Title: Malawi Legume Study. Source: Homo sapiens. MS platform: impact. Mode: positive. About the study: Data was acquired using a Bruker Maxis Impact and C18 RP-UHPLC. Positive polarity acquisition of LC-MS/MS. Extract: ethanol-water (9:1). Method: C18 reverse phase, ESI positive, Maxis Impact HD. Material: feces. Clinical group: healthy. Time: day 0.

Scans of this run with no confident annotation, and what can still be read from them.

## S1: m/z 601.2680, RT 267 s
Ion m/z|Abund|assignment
299.1417|1000|
300.1435|266|
271.1423|188|
303.1341|185|C16H19N2O4+
601.2604|111|precursor
309.0918|97|C22H13O2+
212.1352|95|
554.2661|90|
337.0999|86|C22H13N2O2+
208.9612|83|
583.2921|83|
599.3458|83|
211.1302|79|C7H19N2O5+
547.8671|76|
257.1367|74|
298.8690|74|
494.2563|74|
500.1282|74|
Annotation: Tentative composition C33H37N4O7+. A better scan would help confirm this. (p = 0.78)

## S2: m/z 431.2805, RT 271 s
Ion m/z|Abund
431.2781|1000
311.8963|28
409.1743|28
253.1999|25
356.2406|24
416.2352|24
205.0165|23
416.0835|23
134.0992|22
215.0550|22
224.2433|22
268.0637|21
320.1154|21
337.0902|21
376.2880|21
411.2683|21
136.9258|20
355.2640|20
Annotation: Tentative composition C24H40NaO5+. A better scan would help confirm this.

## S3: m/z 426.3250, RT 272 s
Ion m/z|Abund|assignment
355.2622|1000|C24H35O2+ loss of H9NO3
373.2729|600|C24H37O3+ loss of 2 H2O + NH3
356.2659|320|
374.2766|289|
391.2887|161|
175.1518|100|
337.2616|96|
199.1550|94|
201.1712|93|
275.7148|91|
227.1838|89|
245.1571|83|
412.2220|83|
213.1680|81|
245.1697|81|
159.1191|78|
307.2495|69|C16H35O5+
79.0544|65|C6H7+
Annotation: [M+NH4]+ of C24H40O5; a weak lead is cholic acid, CC(CCC(=O)O)C1CCC2C3C(O)CC4CC(O)CCC4(C)C3CC(O)C12C or something close to it. (p = 0.56).
Possible structures for C24H40O5 [M+NH4]+ (probability): cholic acid, CC(CCC(=O)O)C1CCC2C3C(O)CC4CC(O)CCC4(C)C3CC(O)C12C (0.10); something else (0.90)

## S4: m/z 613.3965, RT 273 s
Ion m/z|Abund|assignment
383.3337|1000|C27H43O+
401.3463|984|
419.3530|495|C27H47O3+
384.3388|330|
577.3735|253|C33H53O8+ loss of 2 H2O
402.3473|229|
255.2101|184|C19H27+
283.2440|164|C21H31+
541.3538|164|C33H49O6+ loss of H8O4
135.1178|153|C10H15+
147.1165|132|C11H15+
215.1822|119|
119.0871|115|
161.1327|112|C12H17+
85.0666|104|
595.3894|101|
143.1050|95|
109.1026|91|
Annotation: Likely formula C33H56O10 ([M+H]+, ion C33H57O10+). (p = 0.72)

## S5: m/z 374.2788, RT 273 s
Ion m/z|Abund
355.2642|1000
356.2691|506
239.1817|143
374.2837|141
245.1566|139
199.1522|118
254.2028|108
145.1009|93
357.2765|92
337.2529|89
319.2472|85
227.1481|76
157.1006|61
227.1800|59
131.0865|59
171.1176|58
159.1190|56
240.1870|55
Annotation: Precursor loses H2O to 356.2691. Fragments with one fitting formula: 171.1176 C13H15+, 145.1009 C11H13+, 131.0865 C10H11+. Candidate ion formulas, none certain: C22H36N3O2+ (69% of fragment height). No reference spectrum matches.

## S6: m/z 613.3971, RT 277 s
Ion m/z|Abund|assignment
383.3315|1000|C27H43O+
401.3421|331|C27H45O2+
365.3188|297|
366.3192|125|
384.3358|106|
402.3554|91|
559.3622|86|C33H51O7+ loss of 3 H2O
173.1290|71|
189.1644|68|C14H21+
203.1747|68|
217.1950|66|C16H25+
511.2039|66|
542.3503|62|
177.0398|58|C6H9O6+
420.3543|57|
419.3602|55|
327.2660|54|C23H35O+
366.1740|54|
Annotation: Likely formula C33H56O10 ([M+H]+, ion C33H57O10+). (p = 0.80).
Possible structures for C33H56O10 [M+H]+ (probability): cholestane-3,7,12,25-tetrol-3-glucuronide, CC(CCCC(C)(C)O)C1CCC2C3C(O)CC4CC(OC5OC(C(=O)O)C(O)C(O)C5O)CCC4(C)C3CC(O)C12C (0.22); something else (0.78)

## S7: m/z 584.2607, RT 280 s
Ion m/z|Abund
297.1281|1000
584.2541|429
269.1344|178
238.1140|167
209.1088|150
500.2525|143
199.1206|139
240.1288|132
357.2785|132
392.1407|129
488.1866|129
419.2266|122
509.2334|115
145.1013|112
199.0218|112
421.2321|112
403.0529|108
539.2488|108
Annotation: Tentative composition C33H35N4O6+. What was isolated is the M+1 isotope of that ion. (p = 0.53)

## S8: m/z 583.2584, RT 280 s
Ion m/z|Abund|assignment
583.2584|1000|precursor
297.1233|369|C17H17N2O3+
298.1271|131|
238.1085|77|C12H16NO4+
299.1423|74|C22H19O+
199.0278|71|
463.2103|71|
240.1256|62|
460.6541|62|
211.1267|60|
297.0749|60|
365.1248|58|C19H17N4O4+
546.9156|58|
137.0048|57|
227.1290|52|
269.1334|52|C21H17+
301.1302|52|C15H17N4O3+
475.8705|52|
Annotation: Tentative composition C33H35N4O6+. (p = 0.53)

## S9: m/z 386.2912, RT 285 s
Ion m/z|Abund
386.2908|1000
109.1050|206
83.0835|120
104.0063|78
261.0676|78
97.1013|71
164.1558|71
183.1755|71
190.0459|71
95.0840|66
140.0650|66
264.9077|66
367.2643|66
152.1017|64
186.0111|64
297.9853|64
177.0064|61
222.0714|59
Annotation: Tentative composition C21H40NO5+.

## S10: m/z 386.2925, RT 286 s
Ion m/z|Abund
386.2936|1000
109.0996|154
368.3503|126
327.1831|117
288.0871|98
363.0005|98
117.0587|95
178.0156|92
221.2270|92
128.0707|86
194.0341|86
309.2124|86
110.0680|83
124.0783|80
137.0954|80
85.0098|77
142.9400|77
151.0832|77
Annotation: Tentative composition C21H40NO5+. A better scan would help confirm this.

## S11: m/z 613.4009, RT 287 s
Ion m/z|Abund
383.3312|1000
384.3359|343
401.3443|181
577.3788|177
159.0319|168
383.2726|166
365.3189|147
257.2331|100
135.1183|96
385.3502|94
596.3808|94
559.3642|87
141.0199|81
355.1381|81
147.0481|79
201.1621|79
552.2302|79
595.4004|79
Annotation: Precursor loses 2 H2O to 577.3788. Formula: undetermined. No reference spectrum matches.

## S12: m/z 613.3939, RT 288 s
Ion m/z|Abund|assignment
383.3325|1000|C27H43O+
365.3238|218|
384.3365|209|
177.0387|135|C6H9O6+
401.3407|129|C27H45O2+
141.0193|126|C6H5O4+
402.3489|108|
159.0294|107|C6H7O5+
595.3954|86|
577.3689|82|
578.3795|76|
560.3605|71|
201.1676|62|
541.3592|62|
366.3288|50|
385.3373|48|
237.0080|47|
559.3757|45|
Annotation: [M+H]+ of C33H56O10; a weak lead is cholestane-3,7,12,25-tetrol-3-glucuronide, CC(CCCC(C)(C)O)C1CCC2C3C(O)CC4CC(OC5OC(C(=O)O)C(O)C(O)C5O)CCC4(C)C3CC(O)C12C or something close to it. (p = 0.51).
Possible structures for C33H56O10 [M+H]+ (probability): cholestane-3,7,12,25-tetrol-3-glucuronide, CC(CCCC(C)(C)O)C1CCC2C3C(O)CC4CC(OC5OC(C(=O)O)C(O)C(O)C5O)CCC4(C)C3CC(O)C12C (0.19); something else (0.81)

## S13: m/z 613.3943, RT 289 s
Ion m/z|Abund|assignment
383.3328|1000|C27H43O+
384.3350|379|
365.3210|249|
401.3443|192|C27H45O2+
577.3734|148|C33H53O8+ loss of 2 H2O
141.0164|118|
559.3640|109|C33H51O7+ loss of 3 H2O
366.3265|100|
177.0404|86|C6H9O6+
402.3416|86|
159.0310|85|
147.1185|64|
127.1138|60|
560.3760|59|
255.2197|48|
595.3777|48|
355.3339|45|C26H43+
578.3896|44|
Annotation: Likely formula C33H56O10 ([M+H]+, ion C33H57O10+). A better scan would help confirm this. (p = 0.76).
Possible structures for C33H56O10 [M+H]+ (probability): cholestane-3,7,12,25-tetrol-3-glucuronide, CC(CCCC(C)(C)O)C1CCC2C3C(O)CC4CC(OC5OC(C(=O)O)C(O)C(O)C5O)CCC4(C)C3CC(O)C12C (0.18); something else (0.82)

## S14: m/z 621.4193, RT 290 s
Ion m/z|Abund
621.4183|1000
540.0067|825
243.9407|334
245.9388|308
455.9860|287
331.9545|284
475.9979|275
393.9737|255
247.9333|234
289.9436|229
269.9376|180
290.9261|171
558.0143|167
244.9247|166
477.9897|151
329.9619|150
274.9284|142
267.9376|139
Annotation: Ion formula C30H62NaO11+; adduct and structure open. This ion alone may not settle the call. Much of the strong signal is not assigned to this ion.

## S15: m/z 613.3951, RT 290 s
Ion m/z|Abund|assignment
383.3320|1000|C27H43O+
384.3399|249|
366.3263|229|
141.0206|209|
401.3438|192|C27H45O2+
559.3583|139|
159.0285|138|C6H7O5+
365.3190|129|
402.3455|98|
201.1643|89|C15H21+
597.3879|83|
187.1482|81|C14H19+
599.4307|81|
577.3861|78|
177.0379|64|
127.1109|61|C8H15O+
190.9666|59|
243.2095|58|C18H27+
Annotation: Likely formula C33H56O10 ([M+H]+, ion C33H57O10+). Likely class: Steroids and steroid derivatives. (p = 0.77).
Possible structures for C33H56O10 [M+H]+ (probability): cholestane-3,7,12,25-tetrol-3-glucuronide, CC(CCCC(C)(C)O)C1CCC2C3C(O)CC4CC(OC5OC(C(=O)O)C(O)C(O)C5O)CCC4(C)C3CC(O)C12C (0.21); CC(C)CC(CC(C)C1CCC2C3C(O)CC4CC(O)CCC4(C)C3CC(O)C12C)OC1OC(C(=O)O)C(O)C(O)C1O (0.03); something else (0.76)

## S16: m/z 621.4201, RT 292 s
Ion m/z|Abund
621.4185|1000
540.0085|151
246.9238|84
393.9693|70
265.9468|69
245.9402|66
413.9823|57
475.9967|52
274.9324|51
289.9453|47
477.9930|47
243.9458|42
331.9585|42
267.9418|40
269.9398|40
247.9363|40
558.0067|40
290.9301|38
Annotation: Ion formula C30H62NaO11+; adduct and structure open. This ion alone may not settle the call.

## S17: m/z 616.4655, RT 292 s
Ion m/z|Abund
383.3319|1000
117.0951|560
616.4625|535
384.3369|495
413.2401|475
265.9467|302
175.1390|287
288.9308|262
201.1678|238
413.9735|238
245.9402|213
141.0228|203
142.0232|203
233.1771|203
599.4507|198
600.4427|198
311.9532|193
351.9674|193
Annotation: Tentative composition C30H66NO11+. A better scan would help confirm this. Much of the strong signal is not assigned to this ion.

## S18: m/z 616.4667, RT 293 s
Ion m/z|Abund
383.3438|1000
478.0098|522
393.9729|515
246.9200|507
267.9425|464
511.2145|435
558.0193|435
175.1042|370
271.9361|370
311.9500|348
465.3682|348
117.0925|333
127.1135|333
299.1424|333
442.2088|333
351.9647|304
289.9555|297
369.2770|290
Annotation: Tentative composition C30H66NO11+. A better scan would help confirm this. Much of the strong signal is not assigned to this ion.

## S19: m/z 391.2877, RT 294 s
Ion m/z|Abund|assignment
355.2639|1000|C24H35O2+ loss of 2 H2O
373.2744|528|C24H37O3+ loss of H2O
337.2561|393|
356.2690|326|
374.2712|185|
145.1028|173|
199.1496|150|C15H19+
201.1635|146|C15H21+
338.2519|113|
121.1002|82|C9H13+
159.1144|81|
191.1553|79|
195.1066|77|
119.0864|74|C9H11+
282.0454|72|
205.1599|66|C14H21O+
214.1677|66|
359.9893|64|
Annotation: Ion formula C24H39O4+; adduct and structure open. A better scan would help confirm this. (p = 0.96)

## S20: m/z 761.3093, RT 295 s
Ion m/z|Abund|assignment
299.1417|1000|
475.1750|699|
759.2878|250|
583.2495|202|
476.1721|189|C27H26NO7+
241.1386|151|C8H21N2O6+
297.1233|114|C17H17N2O3+
300.1405|93|
255.1539|89|C9H23N2O6+
227.1168|81|C14H15N2O+
585.2388|76|
184.0692|75|
301.1499|75|
759.1561|68|
321.1064|61|
377.3651|60|
330.1768|58|C12H28NO9+
741.2664|56|
Annotation: Tentative composition C39H45N4O12+. A better scan would help confirm this. (p = 0.84).
Possible structures for C39H44N4O12 [M+H]+ (probability): Bilirubin glucuronide, C=CC1=C(C)C(=Cc2[nH]c(Cc3[nH]c(C=C4NC(=O)C(C)=C4C=C)c(C)c3CCC(=O)O)c(CCC(=O)OC3OC(C(=O)O)C(O)C(O)C3O)c2C)NC1=O (0.17); mono(glucosyluronic acid)bilirubin, C=CC1=C(C)C(=Cc2[nH]c(Cc3[nH]c(C=C4NC(=O)C(C)=C4C=C)c(C)c3CCC(=O)OC3OC(C(=O)O)C(O)C(O)C3O)c(CCC(=O)O)c2C)NC1=O (0.10); C=CC1=C(C)C(=Cc2[nH]c(Cc3[nH]c(C=C4NC(=O)C(C)=C4C=C)c(C)c3CCC(=O)O)c(CCC(=O)OC3C(O)OC(C(=O)O)C(O)C3O)c2C)NC1=O (0.05); something else (0.68)

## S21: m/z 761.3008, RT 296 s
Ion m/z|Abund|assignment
475.1718|1000|
299.1393|597|C17H19N2O3+
476.1764|260|
241.1382|201|C8H21N2O6+
300.1458|178|C14H22NO6+
759.2787|165|
583.2589|110|
761.2905|92|
212.1348|81|
271.1414|81|C11H19N4O4+
297.1278|67|
286.1259|62|C8H20N3O8+
224.1093|61|
281.1346|61|
743.2896|54|C39H43N4O11+ loss of H2O
587.2919|50|
287.1440|49|
454.6632|49|
Annotation: Tentative composition C39H45N4O12+. (p = 0.58).
Possible structures for C39H44N4O12 [M+H]+ (probability): Bilirubin glucuronide, C=CC1=C(C)C(=Cc2[nH]c(Cc3[nH]c(C=C4NC(=O)C(C)=C4C=C)c(C)c3CCC(=O)O)c(CCC(=O)OC3OC(C(=O)O)C(O)C(O)C3O)c2C)NC1=O (0.30); mono(glucosyluronic acid)bilirubin, C=CC1=C(C)C(=Cc2[nH]c(Cc3[nH]c(C=C4NC(=O)C(C)=C4C=C)c(C)c3CCC(=O)OC3OC(C(=O)O)C(O)C(O)C3O)c(CCC(=O)O)c2C)NC1=O (0.07); C=CC1=C(C)C(=CC2=NC(Cc3[nH]c(C=C4NC(=O)C(C)=C4C=C)c(C)c3CCC(=O)OC3OC(C(=O)O)C(O)C(O)C3O)C(CCC(=O)O)=C2C)NC1=O (0.03); something else (0.60)

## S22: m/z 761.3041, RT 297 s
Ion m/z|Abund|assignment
475.1730|1000|
299.1407|668|C17H19N2O3+
476.1763|256|
761.3134|192|
759.2827|114|
300.1400|80|
458.1611|73|C27H24NO6+
584.2523|71|
184.0766|68|C12H10NO+
226.1065|68|C11H16NO4+
585.2651|67|
477.1665|65|
583.2452|62|C34H35N2O7+
242.1363|61|C7H20N3O6+
271.1423|60|
475.1259|60|
301.1606|56|
463.1748|56|
Annotation: Likely formula C39H44N4O12 ([M+H]+, ion C39H45N4O12+). (p = 0.79).
Possible structures for C39H44N4O12 [M+H]+ (probability): Bilirubin glucuronide, C=CC1=C(C)C(=Cc2[nH]c(Cc3[nH]c(C=C4NC(=O)C(C)=C4C=C)c(C)c3CCC(=O)O)c(CCC(=O)OC3OC(C(=O)O)C(O)C(O)C3O)c2C)NC1=O (0.21); mono(glucosyluronic acid)bilirubin, C=CC1=C(C)C(=Cc2[nH]c(Cc3[nH]c(C=C4NC(=O)C(C)=C4C=C)c(C)c3CCC(=O)OC3OC(C(=O)O)C(O)C(O)C3O)c(CCC(=O)O)c2C)NC1=O (0.12); C=CC1=C(C)C(=CC2=NC(Cc3[nH]c(C=C4NC(=O)C(C)=C4C=C)c(C)c3CCC(=O)OC3OC(C(=O)O)C(O)C(O)C3O)C(CCC(=O)O)=C2C)NC1=O (0.09); C=CC1=C(C)C(=Cc2[nH]c(Cc3[nH]c(C=C4NC(=O)C(C)=C4C=C)c(C)c3CCC(=O)O)c(CCC(=O)OC3C(O)OC(C(=O)O)C(O)C3O)c2C)NC1=O (0.05); something else (0.53)

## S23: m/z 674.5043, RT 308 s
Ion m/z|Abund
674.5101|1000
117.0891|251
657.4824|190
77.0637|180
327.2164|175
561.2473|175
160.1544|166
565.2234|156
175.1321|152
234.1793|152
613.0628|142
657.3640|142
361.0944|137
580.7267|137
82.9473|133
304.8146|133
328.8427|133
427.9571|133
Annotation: Tentative composition C33H72NO12+. A better scan would help confirm this. Much of the strong signal is not assigned to this ion.

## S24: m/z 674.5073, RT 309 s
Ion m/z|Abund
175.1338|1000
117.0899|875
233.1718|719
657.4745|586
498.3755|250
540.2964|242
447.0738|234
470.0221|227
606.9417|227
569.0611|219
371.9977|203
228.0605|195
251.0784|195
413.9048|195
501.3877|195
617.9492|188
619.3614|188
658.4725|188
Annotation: Tentative composition C33H72NO12+. A better scan would help confirm this.

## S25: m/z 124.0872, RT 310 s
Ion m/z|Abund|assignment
124.0872|1000|precursor
83.0592|43|C4H7N2+ loss of C2H3N
94.0289|39|
Annotation: Ion formula C6H10N3+; adduct and structure open. A better scan would help confirm this. (p = 0.91)
